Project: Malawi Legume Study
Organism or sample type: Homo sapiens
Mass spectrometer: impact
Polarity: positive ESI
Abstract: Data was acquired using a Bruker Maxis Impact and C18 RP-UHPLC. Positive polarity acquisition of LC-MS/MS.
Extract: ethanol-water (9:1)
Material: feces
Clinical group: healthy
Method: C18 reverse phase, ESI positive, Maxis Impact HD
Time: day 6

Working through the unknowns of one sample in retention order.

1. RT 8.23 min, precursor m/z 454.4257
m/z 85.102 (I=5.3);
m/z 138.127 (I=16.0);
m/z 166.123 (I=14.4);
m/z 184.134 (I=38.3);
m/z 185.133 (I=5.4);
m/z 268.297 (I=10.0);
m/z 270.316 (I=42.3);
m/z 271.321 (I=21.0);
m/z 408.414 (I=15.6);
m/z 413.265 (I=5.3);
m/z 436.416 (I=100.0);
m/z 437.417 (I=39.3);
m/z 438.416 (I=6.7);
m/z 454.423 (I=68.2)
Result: The ion is C28H56NO3+. A better scan would help confirm this. (p = 0.95).
Peak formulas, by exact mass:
  85.102: C6H13+
  166.123: C10H16NO+
  184.134: C10H18NO2+
  185.133: C14H17+
  270.316: C18H40N+ (loss of C10H16O3)
  436.416: C28H54NO2+ (loss of H2O)
  454.423: C28H56NO3+ (precursor)

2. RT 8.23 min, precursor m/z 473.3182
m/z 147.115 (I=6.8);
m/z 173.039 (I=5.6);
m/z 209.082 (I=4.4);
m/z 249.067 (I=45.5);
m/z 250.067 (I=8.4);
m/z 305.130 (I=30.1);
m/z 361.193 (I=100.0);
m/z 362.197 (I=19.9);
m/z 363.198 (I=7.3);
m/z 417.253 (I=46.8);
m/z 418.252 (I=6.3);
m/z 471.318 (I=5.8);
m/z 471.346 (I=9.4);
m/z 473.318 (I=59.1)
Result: Ion C29H46O3P+, likely [M+H]+ of C29H45O3P; structure open. A better scan would help confirm this. (p = 0.76).
Peak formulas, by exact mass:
  305.130: C17H22O3P+ (loss of C12H24)
  361.193: C21H30O3P+ (loss of C8H16)
  473.318: C29H46O3P+ (precursor)
Structure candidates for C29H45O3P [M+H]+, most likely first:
  bis(2,4-ditert-butylphenyl) methyl phosphite, COP(Oc1ccc(C(C)(C)C)cc1C(C)(C)C)Oc1ccc(C(C)(C)C)cc1C(C)(C)C (0.17)
  CC(C)(C)c1ccc(OP(C)(=O)Oc2ccc(C(C)(C)C)cc2C(C)(C)C)c(C(C)(C)C)c1 (0.15)
  not listed (0.68)

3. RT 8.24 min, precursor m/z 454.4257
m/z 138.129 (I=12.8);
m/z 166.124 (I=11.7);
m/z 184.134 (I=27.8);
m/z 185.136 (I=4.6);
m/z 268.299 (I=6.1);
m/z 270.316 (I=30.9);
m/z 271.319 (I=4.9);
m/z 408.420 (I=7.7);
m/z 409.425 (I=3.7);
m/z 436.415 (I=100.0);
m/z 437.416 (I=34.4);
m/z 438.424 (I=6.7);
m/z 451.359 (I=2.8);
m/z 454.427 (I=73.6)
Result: Tentatively 10-(octadecylamino)-10-oxodecanoic acid, CCCCCCCCCCCCCCCCCCNC(=O)CCCCCCCCC(=O)O or a related isomer (C28H55NO3, [M+H]+). Likely class: Fatty Acyls. (p = 0.67).
Peak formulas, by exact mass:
  138.129: C9H16N+
  166.124: C10H16NO+
  184.134: C10H18NO2+
  268.299: C18H38N+ (loss of C10H18O3)
  270.316: C18H40N+ (loss of C10H16O3)
  408.420: C27H54NO+ (loss of CH2O2)
  436.415: C28H54NO2+ (loss of H2O)
  454.427: C28H56NO3+ (precursor)
Structure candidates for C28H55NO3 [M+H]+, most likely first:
  10-(octadecylamino)-10-oxodecanoic acid, CCCCCCCCCCCCCCCCCCNC(=O)CCCCCCCCC(=O)O (0.67)
  not listed (0.33)

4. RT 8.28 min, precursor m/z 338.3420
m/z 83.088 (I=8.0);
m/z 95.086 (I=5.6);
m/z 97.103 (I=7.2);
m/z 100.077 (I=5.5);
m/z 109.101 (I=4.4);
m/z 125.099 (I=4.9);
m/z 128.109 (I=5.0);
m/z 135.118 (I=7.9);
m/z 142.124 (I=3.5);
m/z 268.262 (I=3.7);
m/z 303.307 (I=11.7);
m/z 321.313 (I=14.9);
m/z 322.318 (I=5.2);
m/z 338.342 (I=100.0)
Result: The ion is C22H44NO+.

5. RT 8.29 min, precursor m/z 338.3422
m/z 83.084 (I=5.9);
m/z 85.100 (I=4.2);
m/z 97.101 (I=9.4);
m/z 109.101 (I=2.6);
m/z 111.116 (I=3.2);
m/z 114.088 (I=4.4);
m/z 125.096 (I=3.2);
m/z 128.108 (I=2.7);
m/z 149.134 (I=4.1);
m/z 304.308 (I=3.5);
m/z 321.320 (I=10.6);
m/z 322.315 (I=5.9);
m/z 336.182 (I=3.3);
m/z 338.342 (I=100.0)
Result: The ion is C22H44NO+.

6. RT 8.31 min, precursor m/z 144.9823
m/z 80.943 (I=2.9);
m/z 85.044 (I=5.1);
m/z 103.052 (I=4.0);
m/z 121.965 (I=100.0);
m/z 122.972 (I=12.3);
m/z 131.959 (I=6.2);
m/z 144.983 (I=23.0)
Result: Reads as inorganic or metal-containing ion. (p = 0.80)

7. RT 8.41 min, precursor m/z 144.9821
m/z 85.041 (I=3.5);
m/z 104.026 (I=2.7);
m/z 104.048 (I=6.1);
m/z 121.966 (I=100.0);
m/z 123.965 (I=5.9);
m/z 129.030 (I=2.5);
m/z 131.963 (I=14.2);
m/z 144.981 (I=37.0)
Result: Reads as inorganic or metal-containing ion. (p = 0.80)

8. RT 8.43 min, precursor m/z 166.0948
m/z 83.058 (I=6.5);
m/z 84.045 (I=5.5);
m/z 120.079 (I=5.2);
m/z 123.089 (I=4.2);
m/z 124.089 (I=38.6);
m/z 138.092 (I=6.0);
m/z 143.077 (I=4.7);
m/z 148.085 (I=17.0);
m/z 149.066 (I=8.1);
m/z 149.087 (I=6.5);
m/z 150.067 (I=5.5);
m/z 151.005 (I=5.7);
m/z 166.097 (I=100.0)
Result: Neutral losses: H2O to 148.085, HNCO to 123.089. By mass alone: 84.045 C4H6NO+.

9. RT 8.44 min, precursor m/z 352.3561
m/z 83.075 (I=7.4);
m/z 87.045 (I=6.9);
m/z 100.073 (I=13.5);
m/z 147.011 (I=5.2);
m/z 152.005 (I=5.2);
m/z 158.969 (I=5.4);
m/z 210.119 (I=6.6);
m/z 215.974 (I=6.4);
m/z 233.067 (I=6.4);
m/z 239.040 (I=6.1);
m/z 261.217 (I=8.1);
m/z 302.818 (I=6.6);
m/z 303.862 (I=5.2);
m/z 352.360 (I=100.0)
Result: Best ion formula, uncertain: C23H46NO+. A better scan would help confirm this.

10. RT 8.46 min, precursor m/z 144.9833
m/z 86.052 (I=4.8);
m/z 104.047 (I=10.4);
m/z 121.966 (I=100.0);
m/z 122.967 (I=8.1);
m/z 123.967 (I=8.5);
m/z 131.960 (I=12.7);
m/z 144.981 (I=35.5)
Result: Best ion formula, uncertain: C5H2N2NaS+. A better scan would help confirm this. Some main peaks are unassigned, so the spectrum may be mixed.

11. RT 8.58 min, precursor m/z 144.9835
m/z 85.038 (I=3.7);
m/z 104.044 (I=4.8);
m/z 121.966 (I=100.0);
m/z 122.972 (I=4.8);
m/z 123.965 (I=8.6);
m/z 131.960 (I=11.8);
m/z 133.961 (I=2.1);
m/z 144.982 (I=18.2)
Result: Best ion formula, uncertain: C5H2N2NaS+. A better scan would help confirm this. Some main peaks are unassigned, so the spectrum may be mixed.

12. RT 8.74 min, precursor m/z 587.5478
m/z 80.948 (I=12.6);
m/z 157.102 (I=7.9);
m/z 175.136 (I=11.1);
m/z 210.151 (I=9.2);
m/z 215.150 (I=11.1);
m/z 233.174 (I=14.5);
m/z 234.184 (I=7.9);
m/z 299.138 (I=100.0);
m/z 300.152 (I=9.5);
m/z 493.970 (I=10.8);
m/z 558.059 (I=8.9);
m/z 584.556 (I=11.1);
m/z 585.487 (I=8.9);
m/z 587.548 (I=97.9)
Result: Best ion formula, uncertain: C36H72N2NaO2+. This ion alone may not settle the call.

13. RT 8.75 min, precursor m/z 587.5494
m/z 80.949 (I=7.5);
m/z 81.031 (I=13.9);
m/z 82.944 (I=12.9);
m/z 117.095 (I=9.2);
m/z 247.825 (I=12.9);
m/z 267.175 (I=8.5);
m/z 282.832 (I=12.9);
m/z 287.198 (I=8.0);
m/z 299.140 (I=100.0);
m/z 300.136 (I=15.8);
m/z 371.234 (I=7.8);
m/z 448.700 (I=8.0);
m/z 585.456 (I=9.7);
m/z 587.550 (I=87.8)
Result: Best ion formula, uncertain: C36H72N2NaO2+. This ion alone may not settle the call.

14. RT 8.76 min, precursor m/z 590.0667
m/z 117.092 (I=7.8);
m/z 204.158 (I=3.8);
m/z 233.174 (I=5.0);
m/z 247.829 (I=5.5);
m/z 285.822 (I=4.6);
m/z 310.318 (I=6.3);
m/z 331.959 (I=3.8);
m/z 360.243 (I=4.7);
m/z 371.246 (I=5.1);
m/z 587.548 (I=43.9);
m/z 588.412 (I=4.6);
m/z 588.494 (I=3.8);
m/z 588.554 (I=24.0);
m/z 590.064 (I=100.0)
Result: Reads as inorganic or metal-containing ion. A better scan would help confirm this. (p = 0.78)

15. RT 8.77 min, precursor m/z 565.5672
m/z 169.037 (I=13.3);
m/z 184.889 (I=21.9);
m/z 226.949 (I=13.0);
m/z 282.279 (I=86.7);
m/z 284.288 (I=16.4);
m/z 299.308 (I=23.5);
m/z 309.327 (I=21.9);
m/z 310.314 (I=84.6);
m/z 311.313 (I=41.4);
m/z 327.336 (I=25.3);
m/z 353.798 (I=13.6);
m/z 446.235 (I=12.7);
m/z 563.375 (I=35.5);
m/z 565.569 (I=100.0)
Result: Best ion formula, uncertain: C36H73N2O2+.
